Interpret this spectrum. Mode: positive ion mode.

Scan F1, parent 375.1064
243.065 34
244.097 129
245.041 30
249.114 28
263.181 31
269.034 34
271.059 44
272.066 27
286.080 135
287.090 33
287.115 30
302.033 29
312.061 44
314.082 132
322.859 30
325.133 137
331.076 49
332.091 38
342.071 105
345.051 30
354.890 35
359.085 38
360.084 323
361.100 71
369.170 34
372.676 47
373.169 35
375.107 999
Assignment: C19H19O8+; most likely C19H18O8 as [M+H]+. No structure assigned. Class: Flavonoids. Observed at 265 s.
Structure candidates for C19H18O8 [M+H]+, most likely first: Hymenoxin, COc1ccc(-c2cc(=O)c3c(O)c(OC)c(O)c(OC)c3o2)cc1OC: 0.16 | COc1cc(-c2cc(=O)c3cc(OC)c(OC)c(O)c3o2)cc(O)c1OC: 0.04 | none of these: 0.80

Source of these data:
Species: Citrus sinensis
Acquired on: maXis 4G
Preparation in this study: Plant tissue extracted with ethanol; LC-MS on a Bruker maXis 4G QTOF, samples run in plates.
Hlb disease rating: 5
Material: Budwood
Genotype: rootstock: Swingle
Strain: Valencia
Dataset: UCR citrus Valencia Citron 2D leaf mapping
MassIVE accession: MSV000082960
